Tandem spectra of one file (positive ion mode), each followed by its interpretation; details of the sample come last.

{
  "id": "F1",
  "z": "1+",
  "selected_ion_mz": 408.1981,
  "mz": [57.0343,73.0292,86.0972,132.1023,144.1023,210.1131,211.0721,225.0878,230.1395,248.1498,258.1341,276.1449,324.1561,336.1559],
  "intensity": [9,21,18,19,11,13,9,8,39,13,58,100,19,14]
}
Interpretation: Small ions: 144.1023 C7H14NO2+, 132.1023 C6H14NO2+, 86.0972 C5H12N+, 73.0292 C3H5O2+, 57.0343 C3H5O+. Elutes at 5.1 min.

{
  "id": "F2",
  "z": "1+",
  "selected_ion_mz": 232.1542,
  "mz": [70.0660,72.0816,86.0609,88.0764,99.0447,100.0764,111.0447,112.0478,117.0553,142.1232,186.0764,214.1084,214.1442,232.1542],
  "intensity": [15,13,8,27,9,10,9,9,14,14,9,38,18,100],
  "ion": ["C4H8N+","C4H10N+","C4H8NO+","C4H10NO+","C5H7O2+","C5H10NO+","C6H7O2+","","C5H9O3+","C8H16NO+ (C3H6O3 lost)","","","C11H20NO3+ (H2O lost)","C11H22NO4+ precursor"]
}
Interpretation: Composition C11H22NO4+; not identified further. Confidence 0.99. Elutes at 5.1 min.

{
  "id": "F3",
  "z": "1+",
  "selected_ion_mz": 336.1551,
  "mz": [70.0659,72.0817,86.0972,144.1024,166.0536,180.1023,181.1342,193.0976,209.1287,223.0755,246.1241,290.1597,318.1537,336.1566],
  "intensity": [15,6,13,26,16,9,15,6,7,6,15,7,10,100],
  "ion": ["C4H8N+","C4H10N+","C5H12N+","C7H14NO2+","C11H6N2+•","C10H14NO2+","C10H17N2O+","C10H13N2O2+","C11H17N2O2+","C15H11O2+","C13H16N3O2+ (C3H6O3 lost)","","","C16H22N3O5+ precursor"]
}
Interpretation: Ion formula probably C16H22N3O5+. This spectrum alone may not be enough to confirm it. Confidence 0.73. Elutes at 5.1 min.

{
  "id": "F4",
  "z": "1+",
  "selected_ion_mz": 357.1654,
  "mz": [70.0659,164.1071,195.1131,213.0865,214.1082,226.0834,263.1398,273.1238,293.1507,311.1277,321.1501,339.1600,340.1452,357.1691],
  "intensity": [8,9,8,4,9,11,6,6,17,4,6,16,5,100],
  "ion": ["C4H8N+","C10H14NO+","C10H15N2O2+","","C10H16NO4+","","C14H19N2O3+ (C2H6O4 lost)","C15H17N2O3+ (CH8O4 lost)","C15H21N2O4+ (CH2O2 + H2O lost)","","","","","C16H25N2O7+ precursor"]
}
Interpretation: Ion formula probably C16H25N2O7+. Another ion of the same compound would help confirm this. Confidence 0.81. Elutes at 5.1 min.

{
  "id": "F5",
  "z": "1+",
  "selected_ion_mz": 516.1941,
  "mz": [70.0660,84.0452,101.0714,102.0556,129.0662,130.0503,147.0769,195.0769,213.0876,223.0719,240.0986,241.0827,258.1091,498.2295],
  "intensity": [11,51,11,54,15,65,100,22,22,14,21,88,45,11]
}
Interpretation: Small ions: 147.0769 C5H11N2O3+, 130.0503 C5H8NO3+, 129.0662 C5H9N2O2+, 102.0556 C4H8NO2+, 101.0714 C4H9N2O+, 84.0452 C4H6NO+, 70.0660 C4H8N+. Elutes at 5.1 min.

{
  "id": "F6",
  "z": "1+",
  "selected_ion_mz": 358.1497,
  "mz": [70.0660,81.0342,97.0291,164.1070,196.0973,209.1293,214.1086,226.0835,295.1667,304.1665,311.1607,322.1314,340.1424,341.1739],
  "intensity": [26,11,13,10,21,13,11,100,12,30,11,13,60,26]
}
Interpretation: Neutral losses: 2 H2O to 322.1314, C6H10O5 to 196.0973. Small ions: 97.0291 C5H5O2+, 81.0342 C5H5O+, 70.0660 C4H8N+. Elutes at 5.1 min.

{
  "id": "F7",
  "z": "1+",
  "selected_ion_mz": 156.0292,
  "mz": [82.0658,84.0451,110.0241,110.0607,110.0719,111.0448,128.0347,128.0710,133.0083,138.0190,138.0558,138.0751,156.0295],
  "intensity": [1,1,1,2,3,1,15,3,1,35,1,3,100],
  "ion": ["","","","","","","C5H6NO3+ (CO lost)","","","C6H4NO3+ (H2O lost)","","","C6H6NO4+ precursor"]
}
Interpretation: C6H6NO4+; most likely C6H5NO4 as [M+H]+. No structure assigned. Confidence 0.87. Elutes at 5.1 min.

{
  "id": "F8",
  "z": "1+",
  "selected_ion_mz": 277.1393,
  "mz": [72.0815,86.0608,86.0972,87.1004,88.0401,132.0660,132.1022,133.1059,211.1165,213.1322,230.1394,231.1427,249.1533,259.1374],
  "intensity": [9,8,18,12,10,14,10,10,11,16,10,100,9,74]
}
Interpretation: Small ions: 132.1022 C6H14NO2+, 132.0660 C5H10NO3+, 88.0401 C3H6NO2+, 86.0972 C5H12N+, 86.0608 C4H8NO+, 72.0815 C4H10N+. Elutes at 5.1 min.

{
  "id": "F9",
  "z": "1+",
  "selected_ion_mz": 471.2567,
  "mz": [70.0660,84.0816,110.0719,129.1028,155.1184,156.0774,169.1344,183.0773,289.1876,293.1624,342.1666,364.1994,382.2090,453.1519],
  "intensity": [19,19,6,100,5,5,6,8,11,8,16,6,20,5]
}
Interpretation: Small ions: 169.1344 C9H17N2O+, 156.0774 C6H10N3O2+, 155.1184 C8H15N2O+, 129.1028 C6H13N2O+, 110.0719 C5H8N3+, 84.0816 C5H10N+, 70.0660 C4H8N+. Elutes at 5.0 min.

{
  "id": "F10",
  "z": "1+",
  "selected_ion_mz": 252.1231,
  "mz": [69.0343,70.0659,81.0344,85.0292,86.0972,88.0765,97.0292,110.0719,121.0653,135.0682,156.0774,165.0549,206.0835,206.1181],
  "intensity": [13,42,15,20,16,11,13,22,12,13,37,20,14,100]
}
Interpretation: Neutral losses: CH2O2 to 206.1181, C2H6O to 206.0835. Small ions: 121.0653 C8H9O+, 110.0719 C5H8N3+, 97.0292 C5H5O2+, 88.0765 C4H10NO+, 86.0972 C5H12N+, 85.0292 C4H5O2+, 81.0344 C5H5O+, 70.0659 C4H8N+, 69.0343 C4H5O+. Elutes at 5.1 min.

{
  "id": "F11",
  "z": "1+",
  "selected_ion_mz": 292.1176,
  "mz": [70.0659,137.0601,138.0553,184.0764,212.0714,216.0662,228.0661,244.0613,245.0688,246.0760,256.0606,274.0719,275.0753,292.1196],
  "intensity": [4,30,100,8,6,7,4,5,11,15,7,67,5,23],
  "ion": ["C4H8N+","C8H9O2+","C7H8NO2+","C12H10NO+","C13H10NO2+ (C2H8O3 lost)","C12H10NO3+ (C3H8O2 lost)","C13H10NO3+ (C2H8O2 lost)","C13H10NO4+ (C2H8O lost)","C13H11NO4+•","","","","","C15H18NO5+ precursor"]
}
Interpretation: Ion formula probably C15H18NO5+. Confidence 0.84. Elutes at 5.1 min.

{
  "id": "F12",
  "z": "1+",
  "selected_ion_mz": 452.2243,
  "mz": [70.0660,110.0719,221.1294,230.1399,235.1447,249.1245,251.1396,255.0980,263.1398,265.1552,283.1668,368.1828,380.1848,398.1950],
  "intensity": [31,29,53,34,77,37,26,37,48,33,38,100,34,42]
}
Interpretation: Neutral losses: 3 H2O to 398.1950. Small ions: 110.0719 C5H8N3+, 70.0660 C4H8N+. Elutes at 5.1 min.

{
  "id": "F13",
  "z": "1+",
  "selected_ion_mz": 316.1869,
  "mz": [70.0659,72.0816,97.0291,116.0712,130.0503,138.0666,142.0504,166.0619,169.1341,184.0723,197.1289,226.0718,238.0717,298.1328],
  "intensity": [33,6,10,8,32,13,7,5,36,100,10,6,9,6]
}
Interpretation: Small ions: 169.1341 C9H17N2O+, 142.0504 C6H8NO3+, 138.0666 C6H8N3O+, 130.0503 C5H8NO3+, 116.0712 C5H10NO2+, 97.0291 C5H5O2+, 72.0816 C4H10N+, 70.0659 C4H8N+. Elutes at 5.0 min.

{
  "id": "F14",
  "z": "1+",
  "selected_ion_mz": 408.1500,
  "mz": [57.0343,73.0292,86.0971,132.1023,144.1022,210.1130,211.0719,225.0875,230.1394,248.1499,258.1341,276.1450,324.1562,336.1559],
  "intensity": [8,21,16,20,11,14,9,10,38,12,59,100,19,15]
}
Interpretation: Small ions: 144.1022 C7H14NO2+, 132.1023 C6H14NO2+, 86.0971 C5H12N+, 73.0292 C3H5O2+, 57.0343 C3H5O+. Elutes at 5.1 min.

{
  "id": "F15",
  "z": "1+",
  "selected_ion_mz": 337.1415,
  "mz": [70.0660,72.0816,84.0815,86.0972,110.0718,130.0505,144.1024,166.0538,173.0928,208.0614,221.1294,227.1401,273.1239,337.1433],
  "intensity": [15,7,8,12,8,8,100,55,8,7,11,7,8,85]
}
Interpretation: Small ions: 173.0928 C7H13N2O3+, 144.1024 C7H14NO2+, 130.0505 C5H8NO3+, 110.0718 C5H8N3+, 86.0972 C5H12N+, 84.0815 C5H10N+, 72.0816 C4H10N+, 70.0660 C4H8N+. Formula candidates: C13H25N2O6S+ (score 0.26, explains 85%). Elutes at 5.1 min.

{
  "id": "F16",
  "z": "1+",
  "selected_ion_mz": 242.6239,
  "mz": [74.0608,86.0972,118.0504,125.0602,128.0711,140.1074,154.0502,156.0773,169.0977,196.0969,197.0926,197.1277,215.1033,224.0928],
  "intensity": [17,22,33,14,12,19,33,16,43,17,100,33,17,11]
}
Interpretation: Unknown. Elutes at 5.1 min.

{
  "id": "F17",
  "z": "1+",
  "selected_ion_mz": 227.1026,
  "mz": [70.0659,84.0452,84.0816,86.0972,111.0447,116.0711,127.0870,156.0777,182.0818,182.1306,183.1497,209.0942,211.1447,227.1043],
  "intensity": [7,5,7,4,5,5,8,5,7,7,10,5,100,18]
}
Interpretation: C10H15N2O4+; most likely C10H14N2O4 as [M+H]+. No structure assigned. Some main peaks are unassigned, so the spectrum may be mixed. Elutes at 5.1 min.

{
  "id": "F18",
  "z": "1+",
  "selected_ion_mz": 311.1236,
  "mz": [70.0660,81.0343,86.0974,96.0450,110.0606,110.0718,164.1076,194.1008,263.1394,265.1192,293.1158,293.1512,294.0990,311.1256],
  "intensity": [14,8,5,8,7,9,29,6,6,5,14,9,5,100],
  "ion": ["C4H8N+","C5H5O+","C5H12N+","C5H6NO+","C6H8NO+","","C10H14NO+","","","C13H17N2O4+ (CH2O2 lost)","","","C14H16NO6+ (NH3 lost)","C14H19N2O6+ precursor"]
}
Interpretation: Ion formula probably C14H19N2O6+. Confidence 0.84. Elutes at 5.1 min.

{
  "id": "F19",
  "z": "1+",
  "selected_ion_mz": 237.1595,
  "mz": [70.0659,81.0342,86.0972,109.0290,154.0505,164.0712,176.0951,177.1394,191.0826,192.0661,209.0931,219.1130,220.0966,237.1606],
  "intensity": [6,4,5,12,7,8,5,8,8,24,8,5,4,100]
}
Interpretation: Neutral losses: C2H4O2 to 177.1394. Small ions: 109.0290 C6H5O2+, 86.0972 C5H12N+, 81.0342 C5H5O+, 70.0659 C4H8N+. Elutes at 5.0 min.

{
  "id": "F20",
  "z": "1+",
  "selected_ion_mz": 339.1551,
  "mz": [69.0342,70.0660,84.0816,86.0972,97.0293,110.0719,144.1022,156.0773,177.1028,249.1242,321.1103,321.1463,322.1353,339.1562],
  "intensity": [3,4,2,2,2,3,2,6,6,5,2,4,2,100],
  "ion": ["C4H5O+","C4H8N+","C5H10N+","C5H12N+","C5H5O2+","","C7H14NO2+","","C10H13N2O+","C13H17N2O3+ (C3H6O3 lost)","","C16H21N2O5+ (H2O lost)","","C16H23N2O6+ precursor"]
}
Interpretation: Ion formula probably C16H23N2O6+. This spectrum alone may not be enough to confirm it. Confidence 0.56. Elutes at 5.1 min.

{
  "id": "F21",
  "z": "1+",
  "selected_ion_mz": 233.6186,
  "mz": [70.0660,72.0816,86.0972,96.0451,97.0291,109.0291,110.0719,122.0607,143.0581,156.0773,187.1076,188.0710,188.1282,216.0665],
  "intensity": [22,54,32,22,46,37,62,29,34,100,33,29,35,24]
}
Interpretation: Unknown. Elutes at 5.1 min.

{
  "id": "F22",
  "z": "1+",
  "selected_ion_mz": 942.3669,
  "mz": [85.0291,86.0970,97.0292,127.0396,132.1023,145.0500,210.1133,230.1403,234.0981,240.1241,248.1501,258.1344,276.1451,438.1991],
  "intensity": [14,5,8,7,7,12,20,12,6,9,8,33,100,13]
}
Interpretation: Small ions: 145.0500 C6H9O4+, 132.1023 C6H14NO2+, 127.0396 C6H7O3+, 97.0292 C5H5O2+, 85.0291 C4H5O2+. Elutes at 5.1 min.

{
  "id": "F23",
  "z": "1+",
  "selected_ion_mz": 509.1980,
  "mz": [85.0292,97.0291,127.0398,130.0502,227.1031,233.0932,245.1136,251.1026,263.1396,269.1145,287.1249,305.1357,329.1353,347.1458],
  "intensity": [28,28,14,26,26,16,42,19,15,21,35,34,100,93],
  "ion": ["C4H5O2+","C5H5O2+","C6H7O3+","C5H8NO3+","C10H15N2O4+","C12H13N2O3+","C10H17N2O5+","","C14H19N2O3+","C12H17N2O5+","C12H19N2O6+","C12H21N2O7+","C14H21N2O7+","C14H23N2O8+"]
}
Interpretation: C20H33N2O13+; most likely C20H32N2O13 as [M+H]+. No structure assigned. Confidence 0.84. Elutes at 5.1 min.

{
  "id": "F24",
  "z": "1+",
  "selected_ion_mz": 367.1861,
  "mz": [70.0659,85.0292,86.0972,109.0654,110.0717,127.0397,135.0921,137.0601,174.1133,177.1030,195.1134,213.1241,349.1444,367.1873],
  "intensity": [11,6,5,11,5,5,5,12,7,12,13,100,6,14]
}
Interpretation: Formula candidates: C18H27N2O6+ (score 0.56, explains 85%). Top candidate: [M+H]+ of C18H26N2O6. Under C18H27N2O6+: main product ions: 213.1241 C10H17N2O3+, 195.1134 C10H15N2O2+, 177.1030 C10H13N2O+, 174.1133 C8H16NO3+, 137.0601 C8H9O2+, 135.0921 C8H11N2+, 127.0397 C6H7O3+, 109.0654 C7H9O+, 86.0972 C5H12N+, 85.0292 C4H5O2+, 70.0659 C4H8N+. Elutes at 5.1 min.

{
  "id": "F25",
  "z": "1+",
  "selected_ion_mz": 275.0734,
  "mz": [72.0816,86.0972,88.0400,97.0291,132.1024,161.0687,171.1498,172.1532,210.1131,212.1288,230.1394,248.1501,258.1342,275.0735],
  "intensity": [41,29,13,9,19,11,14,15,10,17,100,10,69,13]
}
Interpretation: Small ions: 97.0291 C5H5O2+, 72.0816 C4H10N+. Elutes at 5.1 min.

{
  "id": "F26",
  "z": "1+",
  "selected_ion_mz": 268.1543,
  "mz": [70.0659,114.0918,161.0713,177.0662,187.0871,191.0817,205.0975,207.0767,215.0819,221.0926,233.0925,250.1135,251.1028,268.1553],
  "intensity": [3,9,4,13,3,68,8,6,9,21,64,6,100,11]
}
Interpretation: Ion formula probably C14H22NO4+. A better scan would help confirm this. Some main peaks are unassigned, so the spectrum may be mixed. Elutes at 5.1 min.

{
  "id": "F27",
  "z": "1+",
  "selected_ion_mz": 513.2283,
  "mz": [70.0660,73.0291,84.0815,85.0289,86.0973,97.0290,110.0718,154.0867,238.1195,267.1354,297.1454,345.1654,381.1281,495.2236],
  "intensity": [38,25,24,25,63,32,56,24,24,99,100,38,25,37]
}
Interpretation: Small ions: 154.0867 C8H12NO2+, 110.0718 C5H8N3+, 97.0290 C5H5O2+, 86.0973 C5H12N+, 85.0289 C4H5O2+, 84.0815 C5H10N+, 73.0291 C3H5O2+, 70.0660 C4H8N+. Elutes at 5.1 min.

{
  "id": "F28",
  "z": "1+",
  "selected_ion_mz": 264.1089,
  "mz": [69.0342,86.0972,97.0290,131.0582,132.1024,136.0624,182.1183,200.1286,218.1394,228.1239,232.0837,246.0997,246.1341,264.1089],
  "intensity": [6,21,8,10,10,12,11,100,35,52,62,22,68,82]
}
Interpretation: Neutral losses: H2O to 246.0997, CH4O to 232.0837. Small ions: 136.0624 C5H6N5+, 132.1024 C6H14NO2+, 97.0290 C5H5O2+, 86.0972 C5H12N+, 69.0342 C4H5O+. Elutes at 5.1 min.

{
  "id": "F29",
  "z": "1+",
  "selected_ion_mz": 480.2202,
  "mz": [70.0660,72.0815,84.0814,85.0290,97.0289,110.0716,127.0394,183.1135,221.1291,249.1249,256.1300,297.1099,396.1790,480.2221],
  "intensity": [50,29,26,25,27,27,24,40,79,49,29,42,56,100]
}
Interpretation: Small ions: 127.0394 C6H7O3+, 110.0716 C5H8N3+, 97.0289 C5H5O2+, 85.0290 C4H5O2+, 84.0814 C5H10N+, 72.0815 C4H10N+, 70.0660 C4H8N+. Elutes at 5.0 min.

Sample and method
Source given for the study: cereal vinegar sediment (food)
Mass spectrometer: Q Exactive HF-X
Study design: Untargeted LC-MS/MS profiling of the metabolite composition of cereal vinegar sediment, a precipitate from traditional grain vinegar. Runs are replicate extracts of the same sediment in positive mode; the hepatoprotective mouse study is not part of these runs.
Sample metadata: extract: 80% methanol; method: positive mode, HSS T3, Q Exactive HF-X; material: cereal vinegar sediment
Project: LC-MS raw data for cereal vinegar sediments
